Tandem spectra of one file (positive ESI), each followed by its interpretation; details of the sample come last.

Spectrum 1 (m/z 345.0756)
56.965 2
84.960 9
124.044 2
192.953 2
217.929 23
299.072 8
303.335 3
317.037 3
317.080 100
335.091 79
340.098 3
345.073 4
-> Ion formula probably C21H13O5+. Much of the strong signal is not assigned to this ion. Observed at 98 s.

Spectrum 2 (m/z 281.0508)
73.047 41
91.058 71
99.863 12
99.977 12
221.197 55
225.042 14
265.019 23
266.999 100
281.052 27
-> Likely siloxane background ion. Observed at 107 s.

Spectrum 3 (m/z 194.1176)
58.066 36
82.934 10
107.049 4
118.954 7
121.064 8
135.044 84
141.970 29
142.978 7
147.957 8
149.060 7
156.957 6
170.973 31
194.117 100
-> The ion is C11H16NO2+. A better scan would help confirm this. Observed at 110 s.
Peaks: 58.066: C3H8N+ loss of C8H8O2; 107.049: C7H7O+ loss of C4H9NO; 121.064: C8H9O+ loss of C3H7NO; 135.044: C8H7O2+ loss of C3H9N; 149.060: C9H9O2+ loss of C2H7N; 194.117: precursor

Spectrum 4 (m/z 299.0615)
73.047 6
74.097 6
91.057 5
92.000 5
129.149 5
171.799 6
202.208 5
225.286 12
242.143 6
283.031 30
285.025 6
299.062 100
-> Likely metal adduct ion. A better scan would help confirm this. Observed at 101 s.

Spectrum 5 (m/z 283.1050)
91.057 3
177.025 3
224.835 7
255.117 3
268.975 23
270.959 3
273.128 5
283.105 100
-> The ion is C14H16N2NaO3+. This ion alone may not settle the call. Observed at 91 s.

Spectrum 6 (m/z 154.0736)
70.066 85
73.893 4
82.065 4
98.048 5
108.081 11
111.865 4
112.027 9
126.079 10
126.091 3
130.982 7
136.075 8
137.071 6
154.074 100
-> Mass differences fit CO to 126.079, C3H6 to 112.027. Fragments with one fitting formula: 137.071 C7H9N2O+, 108.081 C7H10N+. Formula: undetermined. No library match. Observed at 94 s.

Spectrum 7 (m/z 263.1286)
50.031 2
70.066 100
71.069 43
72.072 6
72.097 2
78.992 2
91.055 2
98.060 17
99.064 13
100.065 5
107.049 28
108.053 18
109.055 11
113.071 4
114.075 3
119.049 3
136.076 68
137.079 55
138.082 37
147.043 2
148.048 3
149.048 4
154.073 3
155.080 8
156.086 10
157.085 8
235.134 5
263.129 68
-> Fragments with one fitting formula: 107.049 C7H7O+, 98.060 C5H8NO+, 70.066 C4H8N+. Commonly read as 70.066 (proline immonium), though other structures fit. Formula: undetermined. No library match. Observed at 100 s.

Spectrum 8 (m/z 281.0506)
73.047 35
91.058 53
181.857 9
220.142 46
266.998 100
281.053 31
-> Likely siloxane background ion. A better scan would help confirm this. Observed at 112 s.

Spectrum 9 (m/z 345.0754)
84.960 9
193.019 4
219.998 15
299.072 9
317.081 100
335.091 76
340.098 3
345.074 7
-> Ion formula probably C21H13O5+. Observed at 92 s.
Peaks: 317.081: C20H13O4+ loss of CO; 345.074: precursor

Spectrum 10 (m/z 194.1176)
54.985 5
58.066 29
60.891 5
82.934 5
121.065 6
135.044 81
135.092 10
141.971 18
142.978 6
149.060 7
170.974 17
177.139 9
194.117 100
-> C11H16NO2+; most likely C11H15NO2 as [M+H]+. No structure assigned. A better scan would help confirm this. Observed at 90 s.
Peaks: 58.066: C3H8N+ loss of C8H8O2; 121.065: C8H9O+ loss of C3H7NO; 135.044: C8H7O2+ loss of C3H9N; 149.060: C9H9O2+ loss of C2H7N; 194.117: precursor

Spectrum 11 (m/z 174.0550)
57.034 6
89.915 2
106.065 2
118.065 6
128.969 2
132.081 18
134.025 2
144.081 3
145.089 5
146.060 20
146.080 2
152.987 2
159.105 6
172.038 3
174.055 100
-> Ion formula probably C10H8NO2+. Observed at 110 s.

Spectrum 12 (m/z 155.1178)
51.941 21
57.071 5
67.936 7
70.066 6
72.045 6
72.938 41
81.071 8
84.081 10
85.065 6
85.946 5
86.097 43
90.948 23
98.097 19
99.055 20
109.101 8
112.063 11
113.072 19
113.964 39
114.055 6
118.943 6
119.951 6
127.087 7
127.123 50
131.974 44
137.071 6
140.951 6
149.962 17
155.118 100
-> The ion is C8H15N2O+. A better scan would help confirm this. Observed at 101 s.

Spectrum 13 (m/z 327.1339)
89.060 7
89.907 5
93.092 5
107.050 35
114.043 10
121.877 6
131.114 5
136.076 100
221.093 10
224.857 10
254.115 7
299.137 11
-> [M+H]+ of C18H18N2O4; probably O=C1NC(Cc2ccc(O)cc2)C(=O)NC1Cc1ccc(O)cc1 or a near isomer. Class: Carboxylic acids and derivatives. Observed at 103 s.
Candidates for C18H18N2O4 [M+H]+, with the chance of each: O=C1NC(Cc2ccc(O)cc2)C(=O)NC1Cc1ccc(O)cc1: 0.76; none of these: 0.24
Peaks: 107.050: C7H7O+; 136.076: C8H10NO+ loss of C10H9NO3; 221.093: C11H13N2O3+ loss of C7H6O

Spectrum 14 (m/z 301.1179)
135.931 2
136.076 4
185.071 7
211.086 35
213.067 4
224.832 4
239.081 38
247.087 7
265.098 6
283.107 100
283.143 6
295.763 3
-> Tentatively 3,4,5-trihydroxy-1-(9H-pyrido[3,4-b]indol-1-yl)pentan-1-one, O=C(CC(O)C(O)CO)c1nccc2c1[nH]c1ccccc12 (C16H16N2O4, [M+H]+). Observed at 116 s.
Candidates for C16H16N2O4 [M+H]+, with the chance of each: 3,4,5-trihydroxy-1-(9H-pyrido[3,4-b]indol-1-yl)pentan-1-one, O=C(CC(O)C(O)CO)c1nccc2c1[nH]c1ccccc12: 0.63; 3,4,5-trihydroxy-2-(9H-pyrido[3,4-b]indol-1-yl)pentanal, O=CC(c1nccc2c1[nH]c1ccccc12)C(O)C(O)CO: 0.03; none of these: 0.34
Peaks: 185.071: C11H9N2O+ loss of C5H8O3; 211.086: C13H11N2O+ loss of C3H6O3; 239.081: C14H11N2O2+ loss of C2H6O2; 247.087: C16H11N2O+ loss of 3 H2O; 265.098: C16H13N2O2+ loss of 2 H2O; 283.107: C16H15N2O3+ loss of H2O

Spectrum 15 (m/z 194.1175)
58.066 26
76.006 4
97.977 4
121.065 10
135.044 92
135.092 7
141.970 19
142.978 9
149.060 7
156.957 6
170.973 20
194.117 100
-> The ion is C11H16NO2+. A better scan would help confirm this. Observed at 99 s.
Peaks: 58.066: C3H8N+ loss of C8H8O2; 121.065: C8H9O+ loss of C3H7NO; 135.044: C8H7O2+ loss of C3H9N; 149.060: C9H9O2+ loss of C2H7N; 194.117: precursor

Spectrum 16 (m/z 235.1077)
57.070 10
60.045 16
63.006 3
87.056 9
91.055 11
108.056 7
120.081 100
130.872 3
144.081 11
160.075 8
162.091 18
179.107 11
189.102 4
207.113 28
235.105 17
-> Tentatively CYCLO(-PHE-SER), O=C1NC(Cc2ccccc2)C(=O)NC1CO or a related isomer (C12H14N2O3, [M+H]+). Class: Carboxylic acids and derivatives. Observed at 87 s.
Candidates, with the chance of each: CYCLO(-PHE-SER), O=C1NC(Cc2ccccc2)C(=O)NC1CO as [M+H]+: 0.61; Ser-phe, NC(CO)C(=O)NC(Cc1ccccc1)C(=O)O as [M+H-H2O]+: 0.06; none of these: 0.33
Peaks: 57.070: C4H9+ loss of C8H6N2O3; 60.045: C2H6NO+ loss of C10H9NO2; 87.056: C3H7N2O+ loss of C9H8O2; 91.055: C7H7+ loss of C5H8N2O3; 120.081: C8H10N+ loss of C4H5NO3; 144.081: C10H10N+ loss of C2H5NO3; 160.075: C10H10NO+ loss of C2H5NO2; 162.091: C10H12NO+ loss of C2H3NO2; 179.107: C11H15O2+ loss of CN2O; 207.113: C11H15N2O2+ loss of CO; 235.105: precursor

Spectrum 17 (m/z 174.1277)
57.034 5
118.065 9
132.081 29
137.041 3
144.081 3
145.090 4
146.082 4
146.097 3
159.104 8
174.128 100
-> Tentatively 2,2,4-Trimethyl-1,2-dihydroquinoline, CC1=CC(C)(C)Nc2ccccc21 (C12H15N, [M+H]+). Observed at 116 s.
Candidates for C12H15N [M+H]+, with the chance of each: 2,2,4-Trimethyl-1,2-dihydroquinoline, CC1=CC(C)(C)Nc2ccccc21: 0.51; none of these: 0.49
Peaks: 118.065: C8H8N+ loss of C4H8; 132.081: C9H10N+ loss of C3H6; 144.081: C10H10N+ loss of C2H6; 145.090: C10H11N+•; 146.097: C10H12N+ loss of C2H4; 159.104: C11H13N+•; 174.128: precursor

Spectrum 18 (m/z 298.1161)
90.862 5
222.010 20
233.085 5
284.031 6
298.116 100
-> The ion is C14H17N3NaO3+. This ion alone may not settle the call. Observed at 100 s.

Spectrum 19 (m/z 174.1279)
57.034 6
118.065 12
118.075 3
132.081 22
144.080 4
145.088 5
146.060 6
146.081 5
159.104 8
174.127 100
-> Likely 2,2,4-Trimethyl-1,2-dihydroquinoline, CC1=CC(C)(C)Nc2ccccc21 (C12H15N, [M+H]+). Observed at 102 s.
Candidates for C12H15N [M+H]+, with the chance of each: 2,2,4-Trimethyl-1,2-dihydroquinoline, CC1=CC(C)(C)Nc2ccccc21: 0.77; none of these: 0.23
Peaks: 118.065: C8H8N+ loss of C4H8; 132.081: C9H10N+ loss of C3H6; 144.080: C10H10N+ loss of C2H6; 145.088: C10H11N+•; 159.104: C11H13N+•; 174.127: precursor

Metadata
Sample origin: Escherichia coli
Instrument: Q Exactive HF
Preparation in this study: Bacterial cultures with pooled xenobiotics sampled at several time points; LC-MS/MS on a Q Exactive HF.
Time: time point 3
Method: Q Exactive HF
Data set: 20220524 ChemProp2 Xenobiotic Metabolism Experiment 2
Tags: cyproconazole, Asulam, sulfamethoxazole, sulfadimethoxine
